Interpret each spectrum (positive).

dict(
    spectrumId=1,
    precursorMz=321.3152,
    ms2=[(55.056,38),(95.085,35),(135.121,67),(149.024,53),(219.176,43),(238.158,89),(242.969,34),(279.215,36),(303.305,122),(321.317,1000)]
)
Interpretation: Best ion formula, uncertain: C22H41O+. Observed at 4.5 min.

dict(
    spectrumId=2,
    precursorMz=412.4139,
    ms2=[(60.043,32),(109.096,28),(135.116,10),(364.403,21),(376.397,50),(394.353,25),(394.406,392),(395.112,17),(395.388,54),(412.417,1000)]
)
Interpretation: Tentative formulas, best first: C26H54NO2+, score 0.86. If right, neutral C26H53NO2, [M+H]+. If C26H54NO2+: assigned ions: 395.388 C26H51O2+, 394.406 C26H52NO+, 60.043 C2H6NO+. Losses from the precursor: NH3 to 395.388. Observed at 4.6 min.

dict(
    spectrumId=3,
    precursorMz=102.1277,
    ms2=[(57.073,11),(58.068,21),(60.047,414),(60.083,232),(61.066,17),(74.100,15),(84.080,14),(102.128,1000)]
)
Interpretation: Best ion formula, uncertain: C6H16N+. Observed at 5.3 min.

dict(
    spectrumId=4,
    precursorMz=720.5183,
    ms2=[(99.092,18),(100.113,119,"C6H14N+"),(184.072,241,"C5H15NO4P+"),(509.191,19),(565.247,49),(579.537,20,"C37H71O4+ loss of CH4NO5P"),(621.302,177),(702.569,42),(720.518,1000,"C38H75NO9P+ precursor")]
)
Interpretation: Best ion formula, uncertain: C38H75NO9P+. Another ion of the same compound would help confirm this. Estimated probability 0.60. Observed at 4.7 min.

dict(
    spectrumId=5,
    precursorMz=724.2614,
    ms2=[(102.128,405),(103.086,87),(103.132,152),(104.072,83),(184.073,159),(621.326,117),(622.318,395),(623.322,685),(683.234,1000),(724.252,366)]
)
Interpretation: Low-mass fragments fit 103.086 C4H11N2O+, 102.128 C6H16N+. Observed at 4.8 min.

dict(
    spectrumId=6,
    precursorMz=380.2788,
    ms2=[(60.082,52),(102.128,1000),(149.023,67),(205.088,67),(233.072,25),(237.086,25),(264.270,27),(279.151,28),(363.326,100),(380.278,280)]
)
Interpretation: Tentative formulas, best first: C22H38NO4+, score 0.37. Low-mass fragments fit 102.128 C6H16N+, 60.082 C3H10N+. Observed at 5.2 min.

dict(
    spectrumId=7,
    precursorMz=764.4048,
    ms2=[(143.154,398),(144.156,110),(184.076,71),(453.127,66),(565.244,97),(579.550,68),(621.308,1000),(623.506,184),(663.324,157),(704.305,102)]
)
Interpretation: Low-mass fragments fit 143.154 C8H19N2+. Observed at 4.8 min.

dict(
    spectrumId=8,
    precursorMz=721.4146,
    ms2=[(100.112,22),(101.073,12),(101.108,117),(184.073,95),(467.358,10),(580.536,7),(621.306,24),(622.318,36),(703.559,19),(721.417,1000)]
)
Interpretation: Low-mass fragments fit 101.108 C5H13N2+, 100.112 C6H14N+. Observed at 4.7 min.

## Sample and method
Method: positive mode QTOF lipidomics
Run type: pooled QC
Project: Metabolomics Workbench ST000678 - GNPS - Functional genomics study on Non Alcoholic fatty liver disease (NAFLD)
Keywords: Metabolomics Workbench, ST000678, MS analysis
Repository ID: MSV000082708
